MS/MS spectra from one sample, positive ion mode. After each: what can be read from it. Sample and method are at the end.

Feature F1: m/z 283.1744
55.055 | 4 = C4H7+; 57.070 | 12 = C4H9+; 69.070 | 11 = C5H9+; 71.086 | 10 = C5H11+; 73.029 | 3; 81.070 | 9 = C6H9+; 83.086 | 10 = C6H11+; 84.960 | 3; 85.101 | 7 = C6H13+ loss of C6H14O7; 87.044 | 7 = C4H7O2+ loss of C8H20O5; 89.060 | 100 = C4H9O2+ loss of C8H18O5; 93.070 | 4 = C7H9+ loss of C5H18O7; 95.085 | 9 = C7H11+ loss of C5H16O7; 97.065 | 4; 97.101 | 8 = C7H13+ loss of C5H14O7; 103.075 | 3; 107.086 | 6 = C8H11+ loss of C4H16O7; 109.101 | 5 = C8H13+ loss of C4H14O7; 111.080 | 4; 111.117 | 3; 121.101 | 6 = C9H13+ loss of C3H14O7; 125.096 | 3; 133.086 | 45; 135.117 | 8 = C10H15+ loss of C2H12O7; 139.112 | 3; 149.132 | 7 = C11H17+ loss of CH10O7; 153.127 | 3; 163.148 | 4; 177.112 | 7 = C8H17O4+ loss of C4H10O3; 177.163 | 3; 232.928 | 5; 236.947 | 3; 239.149 | 9 = C10H23O6+ loss of C2H4O; 247.241 | 6; 264.995 | 4; 283.174 | 5 = precursor
-> Tentatively Hexaethylene glycol, OCCOCCOCCOCCOCCOCCO (C12H26O7, [M+H]+). Retention time: 1.9 min.
Chance of each structure for C12H26O7 [M+H]+: Hexaethylene glycol, OCCOCCOCCOCCOCCOCCO 64% | none of these 36%

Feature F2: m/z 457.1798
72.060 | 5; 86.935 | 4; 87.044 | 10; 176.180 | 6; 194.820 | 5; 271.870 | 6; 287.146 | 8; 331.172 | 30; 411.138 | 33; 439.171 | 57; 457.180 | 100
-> Neutral losses: C2H6O to 411.138. By mass alone: 87.044 C4H7O2+. Retention time: 1.9 min.

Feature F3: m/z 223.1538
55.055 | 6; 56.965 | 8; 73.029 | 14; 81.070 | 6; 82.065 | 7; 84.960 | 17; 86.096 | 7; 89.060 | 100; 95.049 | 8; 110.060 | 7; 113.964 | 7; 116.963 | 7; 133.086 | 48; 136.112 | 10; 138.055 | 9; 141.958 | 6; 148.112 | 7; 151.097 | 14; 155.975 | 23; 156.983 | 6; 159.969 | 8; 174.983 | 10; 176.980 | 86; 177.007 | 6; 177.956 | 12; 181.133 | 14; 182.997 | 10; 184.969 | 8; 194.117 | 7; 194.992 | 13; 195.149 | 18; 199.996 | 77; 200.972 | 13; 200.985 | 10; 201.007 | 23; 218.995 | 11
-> Tentative composition C10H23O5+. Some main peaks are unassigned, so the spectrum may be mixed. Retention time: 1.9 min.

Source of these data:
Organism or sample type: Homo sapiens
Mass spectrometer: Q Exactive
Study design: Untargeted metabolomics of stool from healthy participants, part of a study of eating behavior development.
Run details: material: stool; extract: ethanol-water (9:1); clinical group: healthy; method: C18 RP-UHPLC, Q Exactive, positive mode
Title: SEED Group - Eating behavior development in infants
Tags: Metabolomics
